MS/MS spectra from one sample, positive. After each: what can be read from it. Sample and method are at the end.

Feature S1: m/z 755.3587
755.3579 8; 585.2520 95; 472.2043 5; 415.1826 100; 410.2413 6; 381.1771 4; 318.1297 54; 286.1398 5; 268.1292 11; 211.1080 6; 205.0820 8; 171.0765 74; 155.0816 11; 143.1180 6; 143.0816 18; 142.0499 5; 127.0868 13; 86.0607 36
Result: Low-mass fragments fit 171.0765 C7H11N2O3+, 155.0816 C7H11N2O2+, 143.1180 C7H15N2O+, 143.0816 C6H11N2O2+, 127.0868 C6H11N2O+, 86.0607 C4H8NO+. Elutes at 2.3 min.

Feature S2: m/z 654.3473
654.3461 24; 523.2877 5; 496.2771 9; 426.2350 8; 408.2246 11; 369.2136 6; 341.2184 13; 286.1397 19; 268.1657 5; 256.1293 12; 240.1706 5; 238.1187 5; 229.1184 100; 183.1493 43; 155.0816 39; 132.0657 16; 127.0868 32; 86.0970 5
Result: Ion C29H48N7O10+, likely [M+H]+ of C29H47N7O10; structure open. Class: Polypeptides. Estimated probability 0.82. Elutes at 2.3 min.
Fragment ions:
  m/z 654.3461 C29H48N7O10+ (precursor)
  m/z 523.2877 C24H39N6O7+
  m/z 496.2771 C23H38N5O7+
  m/z 286.1397 C12H20N3O5+
  m/z 268.1657 C13H22N3O3+
  m/z 256.1293 C11H18N3O4+
  m/z 240.1706 C12H22N3O2+
  m/z 238.1187 C11H16N3O3+
  m/z 229.1184 C10H17N2O4+
  m/z 183.1493 C10H19N2O+
  m/z 155.0816 C7H11N2O2+
  m/z 132.0657 C5H10NO3+
  m/z 127.0868 C6H11N2O+
  m/z 86.0970 C5H12N+

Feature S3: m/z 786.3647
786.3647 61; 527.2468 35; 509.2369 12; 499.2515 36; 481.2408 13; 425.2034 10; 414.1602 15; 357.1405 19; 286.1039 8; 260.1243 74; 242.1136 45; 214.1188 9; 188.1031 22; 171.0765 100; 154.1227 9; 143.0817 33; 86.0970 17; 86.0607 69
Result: Low-mass fragments fit 171.0765 C7H11N2O3+, 154.1227 C9H16NO+, 143.0817 C6H11N2O2+, 86.0970 C5H12N+, 86.0607 C4H8NO+. Elutes at 2.3 min.

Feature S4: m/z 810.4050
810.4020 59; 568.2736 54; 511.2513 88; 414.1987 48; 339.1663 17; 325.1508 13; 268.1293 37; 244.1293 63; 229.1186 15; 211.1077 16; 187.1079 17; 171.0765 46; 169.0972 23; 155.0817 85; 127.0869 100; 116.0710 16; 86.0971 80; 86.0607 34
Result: Low-mass fragments fit 171.0765 C7H11N2O3+, 169.0972 C8H13N2O2+, 155.0817 C7H11N2O2+, 127.0869 C6H11N2O+, 116.0710 C5H10NO2+, 86.0971 C5H12N+, 86.0607 C4H8NO+. Elutes at 2.3 min.

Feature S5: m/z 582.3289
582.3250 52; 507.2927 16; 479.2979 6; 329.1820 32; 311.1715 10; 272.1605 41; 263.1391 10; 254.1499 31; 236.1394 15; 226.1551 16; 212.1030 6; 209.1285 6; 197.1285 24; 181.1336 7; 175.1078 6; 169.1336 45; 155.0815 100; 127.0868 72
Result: Low-mass fragments fit 169.1336 C9H17N2O+, 155.0815 C7H11N2O2+, 127.0868 C6H11N2O+. Tentative formulas, best first: C31H44N5O6+ (95% of fragment height). Elutes at 2.4 min.

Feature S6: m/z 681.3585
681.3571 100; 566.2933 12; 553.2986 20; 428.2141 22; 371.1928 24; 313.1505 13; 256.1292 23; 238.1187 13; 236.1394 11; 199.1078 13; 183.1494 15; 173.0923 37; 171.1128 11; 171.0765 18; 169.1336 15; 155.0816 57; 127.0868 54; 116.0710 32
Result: Best ion formula, uncertain: C30H49N8O10+. Another ion of the same compound would help confirm this. Estimated probability 0.54. Elutes at 2.3 min.
Fragment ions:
  m/z 681.3571 C30H49N8O10+ (precursor)
  m/z 566.2933 C25H40N7O8+
  m/z 553.2986 C25H41N6O8+
  m/z 428.2141 C18H30N5O7+
  m/z 256.1292 C11H18N3O4+
  m/z 238.1187 C11H16N3O3+
  m/z 236.1394 C12H18N3O2+
  m/z 199.1078 C9H15N2O3+
  m/z 183.1494 C10H19N2O+
  m/z 173.0923 C7H13N2O3+
  m/z 171.1128 C8H15N2O2+
  m/z 171.0765 C7H11N2O3+
  m/z 169.1336 C9H17N2O+
  m/z 155.0816 C7H11N2O2+
  m/z 127.0868 C6H11N2O+
  m/z 116.0710 C5H10NO2+

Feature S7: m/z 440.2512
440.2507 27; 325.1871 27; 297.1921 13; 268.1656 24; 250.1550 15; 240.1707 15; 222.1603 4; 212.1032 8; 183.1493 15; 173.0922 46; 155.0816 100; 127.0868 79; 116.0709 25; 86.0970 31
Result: [M+H]+ of C20H33N5O6; a weak lead is CC(C)CC(NC(=O)C1CCCN1C(=O)CN)C(=O)NCC(=O)N1CCCC1C(=O)O or something close to it. Class: Polypeptides. Estimated probability 0.56. Elutes at 2.3 min.
Candidates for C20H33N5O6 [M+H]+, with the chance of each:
  CC(C)CC(NC(=O)C1CCCN1C(=O)CN)C(=O)NCC(=O)N1CCCC1C(=O)O: 56%
  CCC(C)C(NC(=O)C1CCCN1C(=O)CN)C(=O)NCC(=O)N1CCCC1C(=O)O: 14%
  other: 30%
Fragment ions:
  m/z 440.2507 C20H34N5O6+ (precursor)
  m/z 325.1871 C15H25N4O4+
  m/z 297.1921 C14H25N4O3+
  m/z 268.1656 C13H22N3O3+
  m/z 250.1550 C13H20N3O2+
  m/z 240.1707 C12H22N3O2+
  m/z 222.1603 C12H20N3O+
  m/z 212.1032 C9H14N3O3+
  m/z 183.1493 C10H19N2O+
  m/z 173.0922 C7H13N2O3+
  m/z 155.0816 C7H11N2O2+
  m/z 127.0868 C6H11N2O+
  m/z 116.0709 C5H10NO2+
  m/z 86.0970 C5H12N+

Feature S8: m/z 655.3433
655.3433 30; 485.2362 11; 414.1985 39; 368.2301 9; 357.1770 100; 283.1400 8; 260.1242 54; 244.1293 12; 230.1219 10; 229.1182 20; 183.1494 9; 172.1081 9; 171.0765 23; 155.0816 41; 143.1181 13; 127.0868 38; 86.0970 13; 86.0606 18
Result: Best ion formula, uncertain: C28H47N8O10+. Estimated probability 0.58. Elutes at 2.3 min.
Fragment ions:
  m/z 655.3433 C28H47N8O10+ (precursor)
  m/z 485.2362 C20H33N6O8+
  m/z 414.1985 C17H28N5O7+
  m/z 368.2301 C17H30N5O4+
  m/z 260.1242 C10H18N3O5+
  m/z 244.1293 C10H18N3O4+
  m/z 229.1182 C10H17N2O4+
  m/z 183.1494 C10H19N2O+
  m/z 172.1081 C7H14N3O2+
  m/z 171.0765 C7H11N2O3+
  m/z 155.0816 C7H11N2O2+
  m/z 143.1181 C7H15N2O+
  m/z 127.0868 C6H11N2O+
  m/z 86.0970 C5H12N+
  m/z 86.0606 C4H8NO+

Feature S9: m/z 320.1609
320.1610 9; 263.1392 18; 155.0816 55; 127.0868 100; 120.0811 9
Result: [M+H]+ of C16H21N3O4; probably Gly-Pro-Phe, NCC(=O)N1CCCC1C(=O)NC(Cc1ccccc1)C(=O)O or a near isomer. Class: Polypeptides. Estimated probability 0.74. Elutes at 2.4 min.
Candidates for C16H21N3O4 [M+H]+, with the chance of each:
  Gly-Pro-Phe, NCC(=O)N1CCCC1C(=O)NC(Cc1ccccc1)C(=O)O: 74%
  other: 26%
Fragment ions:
  m/z 320.1610 C16H22N3O4+ (precursor)
  m/z 263.1392 C14H19N2O3+ loss of C2H3NO
  m/z 155.0816 C7H11N2O2+
  m/z 127.0868 C6H11N2O+
  m/z 120.0811 C8H10N+

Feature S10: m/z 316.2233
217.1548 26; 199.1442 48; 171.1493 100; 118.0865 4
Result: [M+H]+ of C15H29N3O4; a weak lead is CC(C)C(N)C(=O)NC(C(=O)NC(C(=O)O)C(C)C)C(C)C or something close to it. Estimated probability 0.51. Elutes at 2.4 min.
Candidates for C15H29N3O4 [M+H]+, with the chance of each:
  CC(C)C(N)C(=O)NC(C(=O)NC(C(=O)O)C(C)C)C(C)C: 44%
  other: 56%
Fragment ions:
  m/z 217.1548 C10H21N2O3+ loss of C5H9NO
  m/z 199.1442 C10H19N2O2+
  m/z 171.1493 C9H19N2O+
  m/z 118.0865 C5H12NO2+

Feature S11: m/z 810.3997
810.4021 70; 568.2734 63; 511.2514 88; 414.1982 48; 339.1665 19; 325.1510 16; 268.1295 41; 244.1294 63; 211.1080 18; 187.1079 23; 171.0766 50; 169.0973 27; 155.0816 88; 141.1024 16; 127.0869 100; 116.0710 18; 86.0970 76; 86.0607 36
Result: Low-mass fragments fit 171.0766 C7H11N2O3+, 169.0973 C8H13N2O2+, 155.0816 C7H11N2O2+, 141.1024 C7H13N2O+, 127.0869 C6H11N2O+, 116.0710 C5H10NO2+, 86.0970 C5H12N+, 86.0607 C4H8NO+. Elutes at 2.3 min.

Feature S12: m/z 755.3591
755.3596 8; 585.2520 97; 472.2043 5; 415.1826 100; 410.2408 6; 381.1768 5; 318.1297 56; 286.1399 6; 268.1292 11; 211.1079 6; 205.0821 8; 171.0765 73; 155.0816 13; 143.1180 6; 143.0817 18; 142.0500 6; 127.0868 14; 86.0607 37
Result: Low-mass fragments fit 171.0765 C7H11N2O3+, 155.0816 C7H11N2O2+, 143.1180 C7H15N2O+, 143.0817 C6H11N2O2+, 142.0500 C6H8NO3+, 127.0868 C6H11N2O+, 86.0607 C4H8NO+. Elutes at 2.3 min.

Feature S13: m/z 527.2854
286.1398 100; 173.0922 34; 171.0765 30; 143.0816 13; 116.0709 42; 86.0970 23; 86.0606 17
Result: Best ion formula, uncertain: C23H39N6O8+. Estimated probability 0.73. Elutes at 2.3 min.
Fragment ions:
  m/z 286.1398 C12H20N3O5+
  m/z 173.0922 C7H13N2O3+
  m/z 171.0765 C7H11N2O3+
  m/z 143.0816 C6H11N2O2+
  m/z 116.0709 C5H10NO2+
  m/z 86.0970 C5H12N+
  m/z 86.0606 C4H8NO+

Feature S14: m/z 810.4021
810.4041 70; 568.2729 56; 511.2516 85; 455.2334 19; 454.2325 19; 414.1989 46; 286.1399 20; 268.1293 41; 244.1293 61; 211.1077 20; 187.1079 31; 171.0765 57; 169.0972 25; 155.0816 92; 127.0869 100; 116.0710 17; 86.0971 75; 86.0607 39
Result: Low-mass fragments fit 171.0765 C7H11N2O3+, 169.0972 C8H13N2O2+, 155.0816 C7H11N2O2+, 127.0869 C6H11N2O+, 116.0710 C5H10NO2+, 86.0971 C5H12N+, 86.0607 C4H8NO+. Elutes at 2.3 min.

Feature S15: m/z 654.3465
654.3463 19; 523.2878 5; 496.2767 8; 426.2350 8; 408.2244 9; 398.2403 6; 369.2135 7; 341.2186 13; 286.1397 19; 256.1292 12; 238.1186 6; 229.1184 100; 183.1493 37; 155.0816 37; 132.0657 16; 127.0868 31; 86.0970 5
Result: Ion C29H48N7O10+, likely [M+H]+ of C29H47N7O10; structure open. Class: Polypeptides. Estimated probability 0.82. Elutes at 2.4 min.
Fragment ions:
  m/z 654.3463 C29H48N7O10+ (precursor)
  m/z 523.2878 C24H39N6O7+
  m/z 496.2767 C23H38N5O7+
  m/z 286.1397 C12H20N3O5+
  m/z 256.1292 C11H18N3O4+
  m/z 238.1186 C11H16N3O3+
  m/z 229.1184 C10H17N2O4+
  m/z 183.1493 C10H19N2O+
  m/z 155.0816 C7H11N2O2+
  m/z 132.0657 C5H10NO3+
  m/z 127.0868 C6H11N2O+
  m/z 86.0970 C5H12N+

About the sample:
Species: Alteromonas
Instrument: Q Exactive
Genotype: wild type
Extract: PPL SPE, not acidified
Medium: iron-free medium
Method: native ESI with post-column iron addition
Title: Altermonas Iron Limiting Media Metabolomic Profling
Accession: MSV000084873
